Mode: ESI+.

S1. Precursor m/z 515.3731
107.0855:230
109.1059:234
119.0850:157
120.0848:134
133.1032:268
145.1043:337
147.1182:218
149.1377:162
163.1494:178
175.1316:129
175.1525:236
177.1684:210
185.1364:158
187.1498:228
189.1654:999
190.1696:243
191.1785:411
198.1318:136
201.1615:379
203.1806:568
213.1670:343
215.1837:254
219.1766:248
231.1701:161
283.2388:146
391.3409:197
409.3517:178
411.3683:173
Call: Best ion formula, uncertain: C32H51O5+. A better scan would help confirm this. Some main peaks are unassigned, so the spectrum may be mixed. RT = 7.2 min

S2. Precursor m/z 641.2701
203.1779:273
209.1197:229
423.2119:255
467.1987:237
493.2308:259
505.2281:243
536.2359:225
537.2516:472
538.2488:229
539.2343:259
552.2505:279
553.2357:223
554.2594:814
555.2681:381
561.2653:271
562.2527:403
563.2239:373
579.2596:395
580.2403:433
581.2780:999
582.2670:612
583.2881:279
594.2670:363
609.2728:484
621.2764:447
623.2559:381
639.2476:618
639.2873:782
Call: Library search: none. No confident formula. Losses from the precursor: H2O to 623.2559, C6H6 to 563.2239, C3H2O3 to 555.2681. RT = 7.3 min

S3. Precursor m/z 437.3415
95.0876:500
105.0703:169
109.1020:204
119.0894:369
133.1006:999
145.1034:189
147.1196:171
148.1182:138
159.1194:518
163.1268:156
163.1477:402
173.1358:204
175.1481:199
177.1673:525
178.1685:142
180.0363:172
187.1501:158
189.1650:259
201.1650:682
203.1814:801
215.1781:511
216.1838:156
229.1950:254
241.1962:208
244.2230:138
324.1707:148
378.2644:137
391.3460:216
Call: The ion is C30H45O2+. RT = 7.5 min

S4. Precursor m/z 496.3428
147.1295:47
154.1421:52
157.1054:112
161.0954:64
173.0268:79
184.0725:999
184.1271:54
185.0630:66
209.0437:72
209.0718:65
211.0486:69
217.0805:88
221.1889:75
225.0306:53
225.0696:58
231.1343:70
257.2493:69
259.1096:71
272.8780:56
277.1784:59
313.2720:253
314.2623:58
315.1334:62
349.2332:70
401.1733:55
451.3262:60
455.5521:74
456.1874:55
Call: Best ion formula, uncertain: C24H51NO7P+. Likely class: Glycerophospholipids. RT = 5.9 min.
Assigned peaks: 161.0954 = C11H13O+; 184.0725 = C5H15NO4P+; 221.1889 = C15H25O+; 257.2493 = C16H33O2+; 313.2720 = C19H37O3+

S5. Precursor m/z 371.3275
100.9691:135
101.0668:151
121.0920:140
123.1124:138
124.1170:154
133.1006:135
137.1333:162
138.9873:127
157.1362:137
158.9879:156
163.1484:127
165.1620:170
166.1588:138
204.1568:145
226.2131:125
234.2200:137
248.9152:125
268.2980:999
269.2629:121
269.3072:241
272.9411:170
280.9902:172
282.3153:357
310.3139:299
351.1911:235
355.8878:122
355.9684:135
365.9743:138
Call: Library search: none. Formula candidates: C21H43N2O3+ (score 0.11, explains 32%). By mass alone: 166.1588 C11H20N+, 163.1484 C12H19+, 137.1333 C10H17+. RT = 6.2 min

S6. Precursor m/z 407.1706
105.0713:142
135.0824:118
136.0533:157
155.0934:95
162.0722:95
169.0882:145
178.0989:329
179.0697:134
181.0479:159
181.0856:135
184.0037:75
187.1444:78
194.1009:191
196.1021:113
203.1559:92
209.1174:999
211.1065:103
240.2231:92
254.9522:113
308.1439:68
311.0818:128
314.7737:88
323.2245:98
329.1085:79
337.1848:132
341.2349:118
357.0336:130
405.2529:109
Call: Ion C21H27O8+, likely [M+H]+ of C21H26O8; structure open. Likely class: Benzene and substituted derivatives. RT = 4.8 min.
Structure candidates for C21H26O8 [M+H]+, most likely first: 0.11 COc1cc(CC(C)Oc2c(OC)cc(C(=O)O)cc2OC)cc(OC)c1OC (in silico); 0.89 none of these
Assigned peaks: 179.0697 = C10H11O3+; 181.0479 = C9H9O4+; 181.0856 = C10H13O3+; 209.1174 = C12H17O3+

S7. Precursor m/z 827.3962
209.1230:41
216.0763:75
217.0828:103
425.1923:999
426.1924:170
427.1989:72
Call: Best ion formula, uncertain: C46H60NaO12+. Another ion of the same compound would help confirm this. RT = 6.2 min.
Assigned peaks: 217.0828 = C11H14NaO3+; 427.1989 = C21H31O9+

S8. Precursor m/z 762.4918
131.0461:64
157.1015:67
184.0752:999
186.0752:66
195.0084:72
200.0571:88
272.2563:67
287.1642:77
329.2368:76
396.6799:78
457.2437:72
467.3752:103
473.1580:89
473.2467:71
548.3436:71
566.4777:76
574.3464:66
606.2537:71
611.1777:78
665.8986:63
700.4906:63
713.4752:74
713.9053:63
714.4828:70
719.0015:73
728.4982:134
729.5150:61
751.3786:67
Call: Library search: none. No confident formula. By mass alone: 157.1015 C12H13+. RT = 7.0 min

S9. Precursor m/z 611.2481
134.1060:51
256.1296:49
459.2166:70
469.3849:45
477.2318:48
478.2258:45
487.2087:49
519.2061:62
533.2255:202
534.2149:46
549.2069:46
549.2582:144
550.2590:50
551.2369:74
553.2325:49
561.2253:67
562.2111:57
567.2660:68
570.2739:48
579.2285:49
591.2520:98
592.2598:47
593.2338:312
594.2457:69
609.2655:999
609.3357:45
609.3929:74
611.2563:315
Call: Best ion formula, uncertain: C34H35N4O7+. RT = 6.8 min

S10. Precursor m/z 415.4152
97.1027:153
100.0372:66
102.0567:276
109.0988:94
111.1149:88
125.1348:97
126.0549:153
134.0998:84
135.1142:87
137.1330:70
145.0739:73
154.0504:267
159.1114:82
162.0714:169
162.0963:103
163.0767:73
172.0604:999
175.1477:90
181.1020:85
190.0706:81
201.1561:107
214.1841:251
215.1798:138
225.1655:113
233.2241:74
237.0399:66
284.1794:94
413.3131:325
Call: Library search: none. No confident formula. By mass alone: 137.1330 C10H17+. RT = 7.5 min

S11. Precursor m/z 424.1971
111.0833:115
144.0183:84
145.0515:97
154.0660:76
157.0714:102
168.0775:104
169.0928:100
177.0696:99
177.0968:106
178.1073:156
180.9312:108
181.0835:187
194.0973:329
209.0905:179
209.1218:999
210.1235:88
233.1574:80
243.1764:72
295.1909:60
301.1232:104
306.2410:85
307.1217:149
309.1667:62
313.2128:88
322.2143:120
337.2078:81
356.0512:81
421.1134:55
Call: Best ion formula, uncertain: C21H30NO8+. Another ion of the same compound would help confirm this. RT = 4.8 min

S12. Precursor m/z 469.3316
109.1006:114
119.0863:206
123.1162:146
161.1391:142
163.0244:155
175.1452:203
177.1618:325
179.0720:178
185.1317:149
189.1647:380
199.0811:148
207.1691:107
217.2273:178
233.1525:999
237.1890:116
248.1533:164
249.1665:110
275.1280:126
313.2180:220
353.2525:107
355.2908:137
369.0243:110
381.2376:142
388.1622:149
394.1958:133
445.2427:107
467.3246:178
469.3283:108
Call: Best ion formula, uncertain: C30H45O4+. Some main peaks are unassigned, so the spectrum may be mixed. RT = 7.0 min

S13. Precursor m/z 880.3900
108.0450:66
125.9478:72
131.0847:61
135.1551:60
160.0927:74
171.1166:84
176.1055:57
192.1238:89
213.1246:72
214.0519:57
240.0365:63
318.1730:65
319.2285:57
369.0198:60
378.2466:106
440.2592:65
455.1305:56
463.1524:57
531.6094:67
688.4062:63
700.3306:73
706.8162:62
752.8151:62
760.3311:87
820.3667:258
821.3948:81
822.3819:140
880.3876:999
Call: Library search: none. No confident formula. Losses from the precursor: C2H4O2 to 820.3667, C6H12O6 to 700.3306. By mass alone: 171.1166 C13H15+. RT = 5.9 min

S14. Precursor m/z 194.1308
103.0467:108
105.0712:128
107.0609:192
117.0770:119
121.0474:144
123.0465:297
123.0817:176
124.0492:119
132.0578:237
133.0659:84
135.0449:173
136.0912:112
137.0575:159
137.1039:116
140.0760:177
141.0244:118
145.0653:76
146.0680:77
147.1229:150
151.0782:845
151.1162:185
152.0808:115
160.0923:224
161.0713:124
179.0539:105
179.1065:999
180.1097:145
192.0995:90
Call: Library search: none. No confident formula. By mass alone: 123.0817 C8H11O+. RT = 6.4 min

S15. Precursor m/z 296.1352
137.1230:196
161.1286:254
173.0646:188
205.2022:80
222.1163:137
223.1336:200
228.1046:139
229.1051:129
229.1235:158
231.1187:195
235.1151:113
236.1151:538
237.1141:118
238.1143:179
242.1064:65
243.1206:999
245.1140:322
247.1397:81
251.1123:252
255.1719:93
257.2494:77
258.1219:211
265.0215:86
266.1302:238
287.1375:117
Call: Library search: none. No confident formula. Losses from the precursor: CH3NO to 251.1123, C2H4O2 to 236.1151. RT = 7.6 min

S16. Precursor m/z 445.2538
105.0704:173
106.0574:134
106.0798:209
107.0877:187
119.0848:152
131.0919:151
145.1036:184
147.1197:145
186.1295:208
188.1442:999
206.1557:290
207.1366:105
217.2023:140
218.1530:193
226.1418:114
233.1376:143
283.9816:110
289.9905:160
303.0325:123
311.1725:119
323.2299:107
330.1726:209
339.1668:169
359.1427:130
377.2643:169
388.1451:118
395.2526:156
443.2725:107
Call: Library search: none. No confident formula. By mass alone: 105.0704 C8H9+. RT = 5.1 min

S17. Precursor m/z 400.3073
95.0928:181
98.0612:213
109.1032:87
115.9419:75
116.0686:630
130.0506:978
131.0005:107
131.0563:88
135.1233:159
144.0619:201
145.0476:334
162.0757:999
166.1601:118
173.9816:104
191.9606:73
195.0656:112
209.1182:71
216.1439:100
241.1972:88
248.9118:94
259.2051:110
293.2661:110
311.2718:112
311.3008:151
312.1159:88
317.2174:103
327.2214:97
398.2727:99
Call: Ion C22H42NO5+, likely [M+H]+ of C22H41NO5; structure open. Likely class: Carboxylic acids and derivatives. RT = 7.2 min.
Assigned peaks: 98.0612 = C5H8NO+; 130.0506 = C5H8NO3+; 162.0757 = C6H12NO4+; 166.1601 = C11H20N+; 195.0656 = C10H11O4+; 209.1182 = C12H17O3+

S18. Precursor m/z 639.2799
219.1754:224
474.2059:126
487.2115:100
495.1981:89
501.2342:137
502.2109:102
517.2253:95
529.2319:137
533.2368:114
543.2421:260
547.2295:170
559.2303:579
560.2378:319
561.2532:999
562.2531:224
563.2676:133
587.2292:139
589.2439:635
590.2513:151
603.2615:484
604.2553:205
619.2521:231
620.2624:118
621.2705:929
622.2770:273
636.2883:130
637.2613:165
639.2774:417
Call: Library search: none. Formula candidates: C33H40FN4O8+ (score 0.64, explains 97%); C28H48O14P+ (score 0.30, explains 92%). The first would be C33H39FN4O8 as [M+H]+. If C33H40FN4O8+: main product ions: 621.2705 C33H38FN4O7+, 603.2615 C33H36FN4O6+, 590.2513 C32H36N3O8+, 589.2439 C32H34FN4O6+, 587.2292 C32H32FN4O6+, 561.2532 C31H34FN4O5+. Losses from the precursor: H2O to 621.2705, 2 H2O to 603.2615. RT = 7.5 min

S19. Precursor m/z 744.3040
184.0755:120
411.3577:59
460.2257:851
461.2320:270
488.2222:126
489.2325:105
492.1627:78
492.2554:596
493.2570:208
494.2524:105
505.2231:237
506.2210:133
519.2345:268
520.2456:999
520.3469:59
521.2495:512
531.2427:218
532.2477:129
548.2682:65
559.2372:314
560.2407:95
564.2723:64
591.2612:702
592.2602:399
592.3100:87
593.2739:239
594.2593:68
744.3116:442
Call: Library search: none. Formula candidates: C38H50NO12S+ (score 0.11, explains 100%). RT = 6.5 min

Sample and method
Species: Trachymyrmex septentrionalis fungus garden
Instrument: maXis
Preparation in this study: Fungus gardens extracted with dichloromethane:methanol 2:1; UltiMate 3000 UPLC, Kinetex C18 1.7 um 50x2.1 mm column, maXis Q-TOF, ESI positive.
Study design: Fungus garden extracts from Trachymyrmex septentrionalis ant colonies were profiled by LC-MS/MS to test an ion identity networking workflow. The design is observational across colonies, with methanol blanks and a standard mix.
Run details: material: fungus garden; method: reverse phase C18, ESI positive, maXis Q-TOF; latitude and longitude as deposited: 35.88 N, 78.76 W; extract: dichloromethane-methanol 2:1
Title: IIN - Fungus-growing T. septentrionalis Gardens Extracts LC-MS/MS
